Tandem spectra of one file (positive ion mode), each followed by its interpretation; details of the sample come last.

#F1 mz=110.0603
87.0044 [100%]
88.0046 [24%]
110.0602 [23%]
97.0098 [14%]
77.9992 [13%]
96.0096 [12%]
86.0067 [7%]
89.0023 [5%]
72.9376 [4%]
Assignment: Composition C6H8NO+; not identified further. This scan alone may not settle the call. Much of the strong signal is not assigned to this ion. Retention time: 383 s.

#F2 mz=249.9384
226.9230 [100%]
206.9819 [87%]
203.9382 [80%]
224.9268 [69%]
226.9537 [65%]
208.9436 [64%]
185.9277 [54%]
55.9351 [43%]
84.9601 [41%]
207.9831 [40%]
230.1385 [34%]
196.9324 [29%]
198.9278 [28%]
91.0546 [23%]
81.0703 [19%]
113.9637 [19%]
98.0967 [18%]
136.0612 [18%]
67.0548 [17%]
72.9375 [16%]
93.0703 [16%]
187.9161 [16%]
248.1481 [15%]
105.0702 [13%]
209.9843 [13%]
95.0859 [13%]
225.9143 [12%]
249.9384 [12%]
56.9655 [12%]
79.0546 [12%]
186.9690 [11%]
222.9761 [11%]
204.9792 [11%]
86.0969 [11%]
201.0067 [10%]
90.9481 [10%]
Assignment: Likely inorganic or metal-containing ion. Retention time: 383 s.

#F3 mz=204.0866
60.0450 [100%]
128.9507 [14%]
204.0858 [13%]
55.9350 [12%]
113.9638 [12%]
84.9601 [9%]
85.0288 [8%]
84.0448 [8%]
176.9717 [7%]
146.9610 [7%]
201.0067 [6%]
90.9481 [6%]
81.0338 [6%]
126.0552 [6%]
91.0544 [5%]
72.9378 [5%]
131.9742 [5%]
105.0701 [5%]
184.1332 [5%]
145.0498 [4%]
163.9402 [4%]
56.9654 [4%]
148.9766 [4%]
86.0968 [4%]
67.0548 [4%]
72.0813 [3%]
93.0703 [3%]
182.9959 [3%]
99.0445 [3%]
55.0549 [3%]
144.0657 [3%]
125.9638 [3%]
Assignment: Composition C8H14NO5+; not identified further. This scan alone may not settle the call. Retention time: 383 s.
Structure candidates, most likely first: N-Acetyl-glucopyranosylamine, CC(=O)NC1OC(CO)C(O)C(O)C1O as [M+H-H2O]+ (0.07); CC1=NC2C(O1)OC(CO)C(O)C2O as [M+H]+ (0.03); CC(=O)NC1C2OCC(O2)C(O)C1O as [M+H]+ (0.03); something else (0.87)
Peak assignments: 60.0450 = C2H6NO+; 81.0338 = C5H5O+; 84.0448 = C4H6NO+; 85.0288 = C4H5O2+; 91.0544 = C7H7+; 126.0552 = C6H8NO2+ loss of C2H6O3; 204.0858 = precursor

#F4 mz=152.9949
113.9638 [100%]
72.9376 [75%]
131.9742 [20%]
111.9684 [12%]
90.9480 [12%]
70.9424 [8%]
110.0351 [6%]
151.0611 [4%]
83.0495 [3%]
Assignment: Likely inorganic or metal-containing ion. Retention time: 383 s.

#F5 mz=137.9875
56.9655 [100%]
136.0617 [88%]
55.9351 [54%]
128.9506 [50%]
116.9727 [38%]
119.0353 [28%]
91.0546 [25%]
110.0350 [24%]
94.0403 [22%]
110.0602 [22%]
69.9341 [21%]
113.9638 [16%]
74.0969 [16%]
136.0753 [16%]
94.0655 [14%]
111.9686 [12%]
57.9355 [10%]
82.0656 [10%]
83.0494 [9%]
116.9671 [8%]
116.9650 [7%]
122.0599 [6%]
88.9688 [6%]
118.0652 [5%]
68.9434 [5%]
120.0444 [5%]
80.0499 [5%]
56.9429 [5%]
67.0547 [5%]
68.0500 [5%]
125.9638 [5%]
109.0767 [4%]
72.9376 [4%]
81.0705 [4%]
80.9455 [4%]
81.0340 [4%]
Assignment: Likely inorganic or metal-containing ion. This scan alone may not settle the call. Retention time: 383 s.

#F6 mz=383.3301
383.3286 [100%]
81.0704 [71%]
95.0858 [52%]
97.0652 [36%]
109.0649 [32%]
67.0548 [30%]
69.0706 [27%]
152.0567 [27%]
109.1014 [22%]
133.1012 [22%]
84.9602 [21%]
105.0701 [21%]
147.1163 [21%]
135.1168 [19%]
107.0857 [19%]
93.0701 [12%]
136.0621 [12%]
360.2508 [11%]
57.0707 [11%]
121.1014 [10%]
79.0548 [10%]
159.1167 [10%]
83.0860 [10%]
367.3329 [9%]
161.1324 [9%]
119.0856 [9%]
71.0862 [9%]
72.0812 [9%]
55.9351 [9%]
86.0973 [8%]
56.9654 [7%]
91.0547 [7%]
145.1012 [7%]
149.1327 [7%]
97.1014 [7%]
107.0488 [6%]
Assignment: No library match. Formula: undetermined. Fragments with one fitting formula: 161.1324 C12H17+, 159.1167 C12H15+, 149.1327 C11H17+, 147.1163 C11H15+, 145.1012 C11H13+, 136.0621 C5H6N5+, 135.1168 C10H15+, 133.1012 C10H13+, 121.1014 C9H13+, 119.0856 C9H11+, 109.1014 C8H13+, 107.0857 C8H11+, 105.0701 C8H9+, 97.1014 C7H13+, 97.0652 C6H9O+, 95.0858 C7H11+, 93.0701 C7H9+, 91.0547 C7H7+, 86.0973 C5H12N+, 83.0860 C6H11+, 81.0704 C6H9+, 79.0548 C6H7+, 72.0812 C4H10N+, 71.0862 C5H11+, 69.0706 C5H9+, 67.0548 C5H7+, 57.0707 C4H9+. Often a marker: 136.0621 (protonated adenine); isomers are possible. Retention time: 383 s.

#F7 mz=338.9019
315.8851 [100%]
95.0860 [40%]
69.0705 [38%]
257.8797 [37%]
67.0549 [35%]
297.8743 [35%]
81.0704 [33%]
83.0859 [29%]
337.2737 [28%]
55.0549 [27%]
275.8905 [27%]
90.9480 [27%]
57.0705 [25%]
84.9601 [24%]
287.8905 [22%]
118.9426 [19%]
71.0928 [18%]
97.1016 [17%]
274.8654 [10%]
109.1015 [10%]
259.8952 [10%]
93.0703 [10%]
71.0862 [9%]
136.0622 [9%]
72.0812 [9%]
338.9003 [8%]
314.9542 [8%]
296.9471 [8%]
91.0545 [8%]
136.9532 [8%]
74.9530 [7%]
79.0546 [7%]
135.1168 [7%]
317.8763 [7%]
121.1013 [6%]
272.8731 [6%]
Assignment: Likely inorganic or metal-containing ion. This scan alone may not settle the call. Retention time: 385 s.

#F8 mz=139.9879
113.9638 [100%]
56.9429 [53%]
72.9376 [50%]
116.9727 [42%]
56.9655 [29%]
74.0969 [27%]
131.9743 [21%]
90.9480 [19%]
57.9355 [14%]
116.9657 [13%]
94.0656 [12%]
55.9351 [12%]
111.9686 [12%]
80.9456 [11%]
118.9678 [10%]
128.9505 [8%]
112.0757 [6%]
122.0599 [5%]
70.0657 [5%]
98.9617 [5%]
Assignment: Likely inorganic or metal-containing ion. Retention time: 385 s.

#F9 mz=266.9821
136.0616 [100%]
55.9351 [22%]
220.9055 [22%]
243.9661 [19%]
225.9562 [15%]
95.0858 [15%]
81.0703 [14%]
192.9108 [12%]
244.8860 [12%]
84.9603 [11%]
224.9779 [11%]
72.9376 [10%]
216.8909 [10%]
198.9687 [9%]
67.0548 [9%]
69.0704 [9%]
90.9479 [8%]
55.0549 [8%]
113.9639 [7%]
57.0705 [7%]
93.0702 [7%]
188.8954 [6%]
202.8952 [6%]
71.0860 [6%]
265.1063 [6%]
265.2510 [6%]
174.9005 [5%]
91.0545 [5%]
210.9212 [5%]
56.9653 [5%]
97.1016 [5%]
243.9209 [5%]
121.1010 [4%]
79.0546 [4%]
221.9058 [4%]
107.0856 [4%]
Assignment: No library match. Formula: undetermined. Fragments with one fitting formula: 57.0705 C4H9+, 55.0549 C4H7+. Retention time: 385 s.

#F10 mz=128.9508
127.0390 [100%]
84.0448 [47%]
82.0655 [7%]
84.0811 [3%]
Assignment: Best ion formula, uncertain: C2H3Cl2O2+. This spectrum alone may not be enough to confirm it. Much of the strong signal is not assigned to this ion. Retention time: 385 s.

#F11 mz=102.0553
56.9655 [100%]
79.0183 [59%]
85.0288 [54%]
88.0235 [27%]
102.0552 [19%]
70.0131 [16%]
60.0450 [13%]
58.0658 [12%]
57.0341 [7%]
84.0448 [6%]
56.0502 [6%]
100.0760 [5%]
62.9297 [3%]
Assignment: Best ion formula, uncertain: C4H8NO2+. Much of the strong signal is not assigned to this ion. Retention time: 385 s.

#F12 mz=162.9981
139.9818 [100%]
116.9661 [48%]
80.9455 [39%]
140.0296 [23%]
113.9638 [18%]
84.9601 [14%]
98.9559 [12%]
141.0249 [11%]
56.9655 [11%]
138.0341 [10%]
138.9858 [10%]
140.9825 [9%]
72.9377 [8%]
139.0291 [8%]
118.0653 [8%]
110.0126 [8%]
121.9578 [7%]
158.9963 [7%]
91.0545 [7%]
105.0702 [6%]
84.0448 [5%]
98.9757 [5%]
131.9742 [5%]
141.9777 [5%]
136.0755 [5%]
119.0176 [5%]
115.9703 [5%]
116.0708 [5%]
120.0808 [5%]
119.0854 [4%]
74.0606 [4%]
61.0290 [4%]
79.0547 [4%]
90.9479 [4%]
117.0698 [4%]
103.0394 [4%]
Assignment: Likely inorganic or metal-containing ion. Retention time: 386 s.

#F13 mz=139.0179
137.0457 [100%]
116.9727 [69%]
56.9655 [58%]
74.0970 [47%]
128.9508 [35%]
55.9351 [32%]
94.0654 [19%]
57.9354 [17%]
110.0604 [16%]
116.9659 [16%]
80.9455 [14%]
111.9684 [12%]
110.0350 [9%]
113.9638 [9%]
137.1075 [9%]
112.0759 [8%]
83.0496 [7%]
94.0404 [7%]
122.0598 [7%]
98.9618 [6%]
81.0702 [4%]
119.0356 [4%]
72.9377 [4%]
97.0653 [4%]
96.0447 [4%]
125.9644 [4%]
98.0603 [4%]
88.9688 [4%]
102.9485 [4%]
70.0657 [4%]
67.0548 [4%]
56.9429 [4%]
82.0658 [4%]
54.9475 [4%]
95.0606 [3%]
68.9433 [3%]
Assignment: Likely inorganic or metal-containing ion. This scan alone may not settle the call. Retention time: 386 s.

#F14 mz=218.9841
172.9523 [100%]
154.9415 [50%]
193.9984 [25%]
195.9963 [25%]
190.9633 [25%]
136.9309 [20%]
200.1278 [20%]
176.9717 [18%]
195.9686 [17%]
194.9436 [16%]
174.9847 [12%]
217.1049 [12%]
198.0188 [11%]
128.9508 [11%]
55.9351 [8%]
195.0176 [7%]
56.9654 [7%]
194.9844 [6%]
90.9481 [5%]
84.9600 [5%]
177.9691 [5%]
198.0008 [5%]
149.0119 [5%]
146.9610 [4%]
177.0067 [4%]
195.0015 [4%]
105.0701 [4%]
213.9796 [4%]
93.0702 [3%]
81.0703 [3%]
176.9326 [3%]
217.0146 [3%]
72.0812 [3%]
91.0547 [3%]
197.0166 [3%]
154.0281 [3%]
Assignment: Likely inorganic or metal-containing ion. This scan alone may not settle the call. Retention time: 386 s.

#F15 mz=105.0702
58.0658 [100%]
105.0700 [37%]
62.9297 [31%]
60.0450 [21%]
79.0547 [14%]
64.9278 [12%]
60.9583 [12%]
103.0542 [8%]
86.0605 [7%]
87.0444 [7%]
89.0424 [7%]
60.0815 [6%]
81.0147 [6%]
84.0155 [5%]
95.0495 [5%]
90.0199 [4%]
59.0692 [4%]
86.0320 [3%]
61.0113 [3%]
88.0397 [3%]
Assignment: Best ion formula, uncertain: C8H9+. This spectrum alone may not be enough to confirm it. Much of the strong signal is not assigned to this ion. Retention time: 386 s.

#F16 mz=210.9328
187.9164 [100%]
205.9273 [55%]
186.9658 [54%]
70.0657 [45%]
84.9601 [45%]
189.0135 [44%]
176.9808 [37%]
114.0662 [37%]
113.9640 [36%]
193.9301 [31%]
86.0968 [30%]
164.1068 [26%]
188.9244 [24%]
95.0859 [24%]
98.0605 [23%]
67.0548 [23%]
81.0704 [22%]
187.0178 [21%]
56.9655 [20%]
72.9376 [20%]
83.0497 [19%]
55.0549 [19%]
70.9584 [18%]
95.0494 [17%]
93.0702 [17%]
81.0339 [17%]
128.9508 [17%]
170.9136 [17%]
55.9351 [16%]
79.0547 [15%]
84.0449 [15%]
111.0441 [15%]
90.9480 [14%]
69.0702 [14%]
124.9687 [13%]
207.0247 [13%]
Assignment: Probably not a sample metabolite as such: iron adduct ion, FeC7H2NO2Na+. Retention time: 386 s.

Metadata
Sample origin: Mus musculus
Mass spectrometer: Q Exactive Plus
Study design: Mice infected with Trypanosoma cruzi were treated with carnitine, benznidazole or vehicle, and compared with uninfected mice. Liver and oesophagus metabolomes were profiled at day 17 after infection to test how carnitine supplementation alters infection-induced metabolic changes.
This injection: health: acute Chagas disease; treatment: infected, carnitine; time: 17 days after infection; method: C8 column, positive mode, Q Exactive Plus; strain: C3H/HeJ; material: oesophagus
Study: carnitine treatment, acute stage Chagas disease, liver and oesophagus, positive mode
